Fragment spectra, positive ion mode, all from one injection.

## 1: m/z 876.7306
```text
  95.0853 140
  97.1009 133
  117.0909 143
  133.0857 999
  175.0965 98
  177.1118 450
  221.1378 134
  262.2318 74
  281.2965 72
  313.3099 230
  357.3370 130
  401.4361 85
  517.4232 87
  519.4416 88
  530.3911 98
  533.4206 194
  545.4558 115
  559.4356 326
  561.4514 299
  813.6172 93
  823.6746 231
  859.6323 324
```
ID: Tentative composition C53H98NO8+. The spectrum may be mixed. Observed at 421 s. CE 35.
Annotated peaks: m/z 561.4514 C35H61O5+; m/z 559.4356 C35H59O5+; m/z 545.4558 C35H61O4+; m/z 533.4206 C33H57O5+; m/z 519.4416 C33H59O4+; m/z 517.4232 C33H57O4+; m/z 357.3370 C22H45O3+; m/z 313.3099 C20H41O2+; m/z 175.0965 C8H15O4+; m/z 117.0909 C6H13O2+; m/z 97.1009 C7H13+; m/z 95.0853 C7H11+

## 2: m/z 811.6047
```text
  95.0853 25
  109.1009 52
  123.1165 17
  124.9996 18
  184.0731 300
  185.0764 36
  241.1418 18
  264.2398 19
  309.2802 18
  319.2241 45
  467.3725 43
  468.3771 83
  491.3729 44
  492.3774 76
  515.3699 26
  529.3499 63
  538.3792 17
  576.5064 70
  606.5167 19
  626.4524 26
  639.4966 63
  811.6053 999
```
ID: Low-mass fragments fit 123.1165 C9H15+, 109.1009 C8H13+, 95.0853 C7H11+. The spectrum may be mixed. Observed at 422 s. CE 35.

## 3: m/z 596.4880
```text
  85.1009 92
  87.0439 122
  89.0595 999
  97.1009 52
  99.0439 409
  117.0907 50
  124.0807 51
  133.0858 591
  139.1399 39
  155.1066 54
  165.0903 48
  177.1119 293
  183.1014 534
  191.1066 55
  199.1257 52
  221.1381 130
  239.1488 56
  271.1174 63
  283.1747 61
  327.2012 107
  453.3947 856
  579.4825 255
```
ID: Tentative composition C35H66NO6+. This spectrum alone may not be enough to confirm it. (p = 0.74) The spectrum may be mixed. Observed at 422 s. CE 35.
Annotated peaks: m/z 579.4825 C35H65NO5+•; m/z 453.3947 C28H53O4+; m/z 271.1174 C13H19O6+; m/z 239.1488 C10H23O6+; m/z 191.1066 C12H15O2+; m/z 183.1014 C10H15O3+; m/z 165.0903 C10H13O2+; m/z 155.1066 C9H15O2+; m/z 117.0907 C6H13O2+; m/z 99.0439 C5H7O2+; m/z 97.1009 C7H13+; m/z 87.0439 C4H7O2+; m/z 85.1009 C6H13+

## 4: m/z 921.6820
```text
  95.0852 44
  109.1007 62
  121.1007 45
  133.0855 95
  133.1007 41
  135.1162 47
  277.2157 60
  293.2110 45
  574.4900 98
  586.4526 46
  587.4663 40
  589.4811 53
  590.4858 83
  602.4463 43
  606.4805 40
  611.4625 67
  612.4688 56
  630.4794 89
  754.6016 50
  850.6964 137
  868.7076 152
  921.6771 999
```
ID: Low-mass fragments fit 135.1162 C10H15+, 121.1007 C9H13+, 109.1007 C8H13+, 95.0852 C7H11+. The spectrum may be mixed. Observed at 424 s. CE 35.

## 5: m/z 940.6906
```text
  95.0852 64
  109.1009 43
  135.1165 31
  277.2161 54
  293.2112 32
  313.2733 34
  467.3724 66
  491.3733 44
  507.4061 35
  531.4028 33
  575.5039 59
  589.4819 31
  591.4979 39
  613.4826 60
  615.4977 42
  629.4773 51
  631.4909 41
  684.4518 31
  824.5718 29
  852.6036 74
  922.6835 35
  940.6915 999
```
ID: Low-mass fragments fit 135.1165 C10H15+, 109.1009 C8H13+, 95.0852 C7H11+. The spectrum may be mixed. Observed at 424 s. CE 35.

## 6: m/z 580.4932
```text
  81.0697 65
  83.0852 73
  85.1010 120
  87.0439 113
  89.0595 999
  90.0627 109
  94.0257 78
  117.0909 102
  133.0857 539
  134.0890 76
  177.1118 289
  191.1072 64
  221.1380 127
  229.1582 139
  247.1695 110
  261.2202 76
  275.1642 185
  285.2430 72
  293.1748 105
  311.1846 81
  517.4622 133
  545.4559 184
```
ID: C35H66NO5+; most likely C35H62O5 as [M+NH4]+. No structure assigned. (p = 0.86) The spectrum may be mixed. Observed at 426 s. CE 35.
Annotated peaks: m/z 545.4559 C35H61O4+ (H2O + NH3 lost); m/z 517.4622 C34H61O3+ (CH5NO2 lost); m/z 311.1846 C17H27O5+; m/z 293.1748 C17H25O4+; m/z 285.2430 C17H33O3+; m/z 275.1642 C17H23O3+; m/z 261.2202 C18H29O+; m/z 247.1695 C16H23O2+; m/z 229.1582 C16H21O+; m/z 191.1072 C12H15O2+; m/z 117.0909 C6H13O2+; m/z 87.0439 C4H7O2+; m/z 85.1010 C6H13+; m/z 83.0852 C6H11+; m/z 81.0697 C6H9+

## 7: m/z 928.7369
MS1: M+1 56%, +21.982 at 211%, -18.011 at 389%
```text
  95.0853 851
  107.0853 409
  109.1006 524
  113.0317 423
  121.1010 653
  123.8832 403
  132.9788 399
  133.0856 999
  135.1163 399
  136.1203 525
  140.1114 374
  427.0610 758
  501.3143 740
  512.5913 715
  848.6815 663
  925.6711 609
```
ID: Tentative composition C60H98NO6+. A better scan would help confirm this. Observed at 426 s. CE 35.

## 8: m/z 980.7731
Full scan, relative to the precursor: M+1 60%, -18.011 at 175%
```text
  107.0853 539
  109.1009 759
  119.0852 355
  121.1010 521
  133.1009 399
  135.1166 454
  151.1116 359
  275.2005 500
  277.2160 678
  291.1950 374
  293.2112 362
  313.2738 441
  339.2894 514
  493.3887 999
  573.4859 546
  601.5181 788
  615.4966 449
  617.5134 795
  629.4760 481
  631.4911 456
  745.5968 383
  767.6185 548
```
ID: Low-mass fragments fit 151.1116 C10H15O+, 135.1166 C10H15+, 121.1010 C9H13+, 119.0852 C9H11+, 109.1009 C8H13+, 107.0853 C8H11+. Observed at 426 s. CE 35.

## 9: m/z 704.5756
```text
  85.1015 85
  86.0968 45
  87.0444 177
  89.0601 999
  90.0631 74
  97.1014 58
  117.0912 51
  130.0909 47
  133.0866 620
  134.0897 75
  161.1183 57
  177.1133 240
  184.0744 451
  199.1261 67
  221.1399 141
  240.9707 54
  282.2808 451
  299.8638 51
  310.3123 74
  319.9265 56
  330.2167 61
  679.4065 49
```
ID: Low-mass fragments fit 117.0912 C6H13O2+, 97.1014 C7H13+, 89.0601 C4H9O2+, 87.0444 C4H7O2+, 85.1015 C6H13+. Commonly read as 89.0601 (polyethylene glycol unit), though other structures fit. Observed at 426 s. CE 35.

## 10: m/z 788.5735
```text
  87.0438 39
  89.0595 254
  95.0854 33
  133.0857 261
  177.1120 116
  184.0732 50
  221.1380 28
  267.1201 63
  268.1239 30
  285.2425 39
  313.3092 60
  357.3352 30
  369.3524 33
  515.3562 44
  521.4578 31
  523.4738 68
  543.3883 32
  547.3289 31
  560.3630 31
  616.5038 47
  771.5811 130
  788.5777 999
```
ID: Low-mass fragments fit 95.0854 C7H11+, 89.0595 C4H9O2+, 87.0438 C4H7O2+. Commonly read as 89.0595 (polyethylene glycol unit), though other structures fit. The spectrum may be mixed. Observed at 427 s. CE 35.

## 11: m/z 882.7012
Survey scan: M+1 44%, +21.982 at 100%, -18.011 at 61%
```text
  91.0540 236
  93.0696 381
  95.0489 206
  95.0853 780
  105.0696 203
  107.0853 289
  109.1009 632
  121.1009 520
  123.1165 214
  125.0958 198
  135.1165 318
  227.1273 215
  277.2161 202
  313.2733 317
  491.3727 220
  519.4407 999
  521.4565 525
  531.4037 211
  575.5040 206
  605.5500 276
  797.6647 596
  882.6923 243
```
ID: Low-mass fragments fit 135.1165 C10H15+, 125.0958 C8H13O+, 123.1165 C9H15+, 121.1009 C9H13+, 109.1009 C8H13+, 107.0853 C8H11+, 105.0696 C8H9+, 95.0853 C7H11+, 95.0489 C6H7O+, 93.0696 C7H9+, 91.0540 C7H7+. Commonly read as 91.0540 (benzyl or tropylium), though other structures fit. Observed at 427 s. CE 35.

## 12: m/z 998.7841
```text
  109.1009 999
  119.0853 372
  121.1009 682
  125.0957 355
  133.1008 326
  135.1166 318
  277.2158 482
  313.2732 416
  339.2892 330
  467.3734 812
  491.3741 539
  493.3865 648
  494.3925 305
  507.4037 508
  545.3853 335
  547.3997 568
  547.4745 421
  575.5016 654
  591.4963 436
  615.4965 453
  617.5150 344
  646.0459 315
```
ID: Tentative composition C57H108NO12+. (p = 0.59). Observed at 427 s. CE 35.
Annotated peaks: m/z 617.5150 C39H69O5+; m/z 591.4963 C37H67O5+; m/z 575.5016 C37H67O4+; m/z 507.4037 C31H55O5+; m/z 493.3865 C30H53O5+; m/z 467.3734 C28H51O5+; m/z 339.2892 C21H39O3+; m/z 313.2732 C19H37O3+; m/z 277.2158 C18H29O2+; m/z 135.1166 C10H15+; m/z 125.0957 C8H13O+; m/z 121.1009 C9H13+; m/z 119.0853 C9H11+; m/z 109.1009 C8H13+

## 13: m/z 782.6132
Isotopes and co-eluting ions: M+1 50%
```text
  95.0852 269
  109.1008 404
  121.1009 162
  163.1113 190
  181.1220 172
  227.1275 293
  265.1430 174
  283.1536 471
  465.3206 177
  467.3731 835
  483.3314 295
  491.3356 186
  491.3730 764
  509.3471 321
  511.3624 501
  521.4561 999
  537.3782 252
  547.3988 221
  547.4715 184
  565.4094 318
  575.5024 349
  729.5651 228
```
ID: Tentative composition C45H84NO9+. (p = 0.69). Observed at 428 s. CE 35.
Annotated peaks: m/z 729.5651 C45H77O7+ (2 H2O + NH3 lost); m/z 575.5024 C37H67O4+; m/z 565.4094 C33H57O7+; m/z 547.4715 C35H63O4+; m/z 537.3782 C31H53O7+; m/z 521.4561 C33H61O4+; m/z 511.3624 C29H51O7+; m/z 509.3471 C29H49O7+; m/z 491.3730 C30H51O5+; m/z 483.3314 C27H47O7+; m/z 467.3731 C28H51O5+; m/z 465.3206 C27H45O6+; m/z 283.1536 C15H23O5+; m/z 265.1430 C15H21O4+; m/z 227.1275 C12H19O4+; m/z 181.1220 C11H17O2+; m/z 163.1113 C11H15O+; m/z 121.1009 C9H13+; m/z 109.1008 C8H13+; m/z 95.0852 C7H11+

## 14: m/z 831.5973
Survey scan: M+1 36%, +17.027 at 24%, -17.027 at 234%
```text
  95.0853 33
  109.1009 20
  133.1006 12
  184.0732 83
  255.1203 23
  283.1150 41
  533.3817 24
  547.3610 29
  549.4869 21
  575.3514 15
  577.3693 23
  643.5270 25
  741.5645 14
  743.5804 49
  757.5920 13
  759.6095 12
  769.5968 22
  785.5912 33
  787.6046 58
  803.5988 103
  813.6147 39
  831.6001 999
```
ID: Losses from the precursor: CO2 to 787.6046, CH2O2 to 785.5912. Low-mass fragments fit 109.1009 C8H13+, 95.0853 C7H11+. Observed at 428 s. CE 35.

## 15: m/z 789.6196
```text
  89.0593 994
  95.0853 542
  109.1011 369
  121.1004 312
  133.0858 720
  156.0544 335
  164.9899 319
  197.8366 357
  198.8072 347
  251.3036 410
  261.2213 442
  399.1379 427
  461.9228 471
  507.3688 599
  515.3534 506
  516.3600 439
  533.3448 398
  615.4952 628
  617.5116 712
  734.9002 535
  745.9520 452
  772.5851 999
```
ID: Tentative composition C44H87NO8P+. The selected precursor is its M+1 isotope peak. (p = 0.72) The spectrum may be mixed. Observed at 428 s. CE 35.

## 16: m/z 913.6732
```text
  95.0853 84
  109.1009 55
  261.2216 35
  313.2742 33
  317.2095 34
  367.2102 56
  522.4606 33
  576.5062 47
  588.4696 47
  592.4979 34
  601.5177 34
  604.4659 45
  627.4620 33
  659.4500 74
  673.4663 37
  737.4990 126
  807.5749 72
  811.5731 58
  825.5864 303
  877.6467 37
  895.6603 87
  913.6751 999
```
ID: Low-mass fragments fit 109.1009 C8H13+, 95.0853 C7H11+. The spectrum may be mixed. Observed at 429 s. CE 35.

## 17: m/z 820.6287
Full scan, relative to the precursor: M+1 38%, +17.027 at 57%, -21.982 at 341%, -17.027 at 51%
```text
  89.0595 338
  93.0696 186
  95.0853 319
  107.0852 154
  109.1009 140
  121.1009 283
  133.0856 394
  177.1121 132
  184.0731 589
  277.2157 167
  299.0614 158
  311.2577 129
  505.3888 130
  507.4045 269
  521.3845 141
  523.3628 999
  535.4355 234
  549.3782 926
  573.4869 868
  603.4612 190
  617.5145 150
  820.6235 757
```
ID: Low-mass fragments fit 121.1009 C9H13+, 109.1009 C8H13+, 107.0852 C8H11+, 95.0853 C7H11+, 93.0696 C7H9+, 89.0595 C4H9O2+. Commonly read as 89.0595 (polyethylene glycol unit), though other structures fit. Observed at 429 s. CE 35.

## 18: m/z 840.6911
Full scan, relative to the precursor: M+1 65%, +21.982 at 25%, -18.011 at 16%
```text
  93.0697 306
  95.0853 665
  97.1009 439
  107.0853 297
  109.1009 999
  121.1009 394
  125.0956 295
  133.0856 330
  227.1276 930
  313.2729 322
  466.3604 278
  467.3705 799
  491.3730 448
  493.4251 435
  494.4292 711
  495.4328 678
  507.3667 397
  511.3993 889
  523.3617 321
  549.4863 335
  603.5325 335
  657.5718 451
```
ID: Low-mass fragments fit 125.0956 C8H13O+, 121.1009 C9H13+, 109.1009 C8H13+, 107.0853 C8H11+, 97.1009 C7H13+, 95.0853 C7H11+, 93.0697 C7H9+. Observed at 429 s. CE 35.

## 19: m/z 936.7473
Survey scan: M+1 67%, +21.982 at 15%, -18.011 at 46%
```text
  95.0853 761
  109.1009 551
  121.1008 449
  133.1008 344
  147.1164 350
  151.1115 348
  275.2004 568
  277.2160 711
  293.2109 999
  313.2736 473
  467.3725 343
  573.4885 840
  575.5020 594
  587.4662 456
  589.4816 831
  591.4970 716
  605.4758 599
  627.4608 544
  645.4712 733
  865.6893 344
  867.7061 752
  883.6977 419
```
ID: Tentative composition C55H102NO10+. (p = 0.65). Observed at 429 s. CE 35.
Annotated peaks: m/z 883.6977 C55H95O8+ (2 H2O + NH3 lost); m/z 865.6893 C55H93O7+ (H9NO3 lost); m/z 605.4758 C37H65O6+; m/z 591.4970 C37H67O5+; m/z 589.4816 C37H65O5+; m/z 587.4662 C37H63O5+; m/z 575.5020 C37H67O4+; m/z 573.4885 C37H65O4+; m/z 467.3725 C28H51O5+; m/z 313.2736 C19H37O3+; m/z 293.2109 C18H29O3+; m/z 277.2160 C18H29O2+; m/z 275.2004 C18H27O2+; m/z 151.1115 C10H15O+; m/z 147.1164 C11H15+; m/z 121.1008 C9H13+; m/z 109.1009 C8H13+; m/z 95.0853 C7H11+

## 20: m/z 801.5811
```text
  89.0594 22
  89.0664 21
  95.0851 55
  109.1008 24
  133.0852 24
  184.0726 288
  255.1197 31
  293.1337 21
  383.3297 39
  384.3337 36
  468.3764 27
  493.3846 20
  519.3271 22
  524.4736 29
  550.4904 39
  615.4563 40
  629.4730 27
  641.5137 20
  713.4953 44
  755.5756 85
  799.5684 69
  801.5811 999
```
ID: Low-mass fragments fit 109.1008 C8H13+, 95.0851 C7H11+, 89.0594 C4H9O2+. The spectrum may be mixed. Observed at 429 s. CE 35.

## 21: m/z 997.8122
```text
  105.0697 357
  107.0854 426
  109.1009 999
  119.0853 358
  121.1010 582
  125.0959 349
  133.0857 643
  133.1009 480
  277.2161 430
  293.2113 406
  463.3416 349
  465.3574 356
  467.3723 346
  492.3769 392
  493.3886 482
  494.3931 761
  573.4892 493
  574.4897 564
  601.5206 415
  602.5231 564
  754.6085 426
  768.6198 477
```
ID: Low-mass fragments fit 125.0959 C8H13O+, 121.1010 C9H13+, 119.0853 C9H11+, 109.1009 C8H13+, 107.0854 C8H11+, 105.0697 C8H9+. Observed at 429 s. CE 35.

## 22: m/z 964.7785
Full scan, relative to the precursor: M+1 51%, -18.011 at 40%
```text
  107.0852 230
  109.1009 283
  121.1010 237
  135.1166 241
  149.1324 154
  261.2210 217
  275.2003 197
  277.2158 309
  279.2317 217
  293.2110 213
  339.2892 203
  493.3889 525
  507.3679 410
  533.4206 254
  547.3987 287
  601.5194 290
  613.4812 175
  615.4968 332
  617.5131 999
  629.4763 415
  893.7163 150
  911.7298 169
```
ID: Low-mass fragments fit 149.1324 C11H17+, 135.1166 C10H15+, 121.1010 C9H13+, 109.1009 C8H13+, 107.0852 C8H11+. Observed at 429 s. CE 35.

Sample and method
Sample origin: Homo sapiens
Mass spectrometer: Obitrap ID-X Tribrid
This injection: method: reversed-phase C18, positive ESI, lipidomics; time: 2-10 days (fresh, pre-placement); clinical group: deceased body donor; decomposition stage: Fresh; material: tibial bone
Data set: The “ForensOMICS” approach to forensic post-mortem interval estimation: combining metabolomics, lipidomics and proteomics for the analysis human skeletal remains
